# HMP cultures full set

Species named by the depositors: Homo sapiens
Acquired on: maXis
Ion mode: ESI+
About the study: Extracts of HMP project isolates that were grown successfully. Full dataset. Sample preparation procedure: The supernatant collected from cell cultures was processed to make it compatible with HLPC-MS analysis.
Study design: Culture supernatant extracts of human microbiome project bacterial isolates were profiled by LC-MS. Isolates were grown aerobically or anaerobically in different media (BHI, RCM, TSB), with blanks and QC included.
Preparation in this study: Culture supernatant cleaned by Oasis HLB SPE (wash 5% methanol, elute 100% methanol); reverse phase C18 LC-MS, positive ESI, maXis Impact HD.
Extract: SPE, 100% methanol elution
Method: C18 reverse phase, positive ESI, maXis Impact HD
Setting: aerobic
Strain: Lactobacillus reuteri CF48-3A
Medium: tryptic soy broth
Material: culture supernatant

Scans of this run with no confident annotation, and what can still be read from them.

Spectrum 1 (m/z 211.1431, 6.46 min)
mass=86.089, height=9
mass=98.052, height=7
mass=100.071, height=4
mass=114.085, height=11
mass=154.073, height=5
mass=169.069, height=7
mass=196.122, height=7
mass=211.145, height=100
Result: Best ion formula, uncertain: C11H19N2O2+. This scan alone may not settle the call.

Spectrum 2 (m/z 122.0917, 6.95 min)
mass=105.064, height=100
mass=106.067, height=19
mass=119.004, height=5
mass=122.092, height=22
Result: Best ion formula, uncertain: C3H12N3O2+. This scan alone may not settle the call.

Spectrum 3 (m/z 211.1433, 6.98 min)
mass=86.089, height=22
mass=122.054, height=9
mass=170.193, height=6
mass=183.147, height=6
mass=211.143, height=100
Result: Best ion formula, uncertain: C11H19N2O2+.

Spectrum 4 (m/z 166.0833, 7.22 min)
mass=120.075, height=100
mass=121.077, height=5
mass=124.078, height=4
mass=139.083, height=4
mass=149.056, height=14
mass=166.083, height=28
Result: Candidate ion formulas, none certain: C4H12N3O4+ (69% of fragment height). The first would be C4H11N3O4 as [M+H]+. Assuming C4H12N3O4+: main product ions: 149.056 C4H9N2O4+, 120.075 C3H10N3O2+. Precursor loses NH3 to 149.056.

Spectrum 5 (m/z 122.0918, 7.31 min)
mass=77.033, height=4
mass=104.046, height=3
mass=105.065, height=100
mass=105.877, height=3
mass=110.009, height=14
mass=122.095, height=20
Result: Ion C3H12N3O2+, likely [M+H]+ of C3H11N3O2; structure open. Confidence 0.76.
Assigned peaks: m/z 105.065 C3H9N2O2+ loss of NH3

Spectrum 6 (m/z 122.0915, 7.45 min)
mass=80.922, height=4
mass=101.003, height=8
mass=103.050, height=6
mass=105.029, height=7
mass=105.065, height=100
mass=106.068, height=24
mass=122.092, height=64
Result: Best ion formula, uncertain: C3H12N3O2+. This scan alone may not settle the call. Confidence 0.86.
Assigned peaks: m/z 122.092 precursor | m/z 105.065 C3H9N2O2+ loss of NH3

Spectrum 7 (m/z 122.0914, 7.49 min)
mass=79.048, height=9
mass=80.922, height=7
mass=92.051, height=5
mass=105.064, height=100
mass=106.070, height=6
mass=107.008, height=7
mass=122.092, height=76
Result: Best ion formula, uncertain: C3H12N3O2+. This scan alone may not settle the call. Confidence 0.76.
Assigned peaks: m/z 122.092 precursor | m/z 105.064 C3H9N2O2+ loss of NH3

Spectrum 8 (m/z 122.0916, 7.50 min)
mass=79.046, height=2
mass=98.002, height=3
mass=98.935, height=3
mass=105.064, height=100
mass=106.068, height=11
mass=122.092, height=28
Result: Ion formula C3H12N3O2+; adduct and structure open. This scan alone may not settle the call.
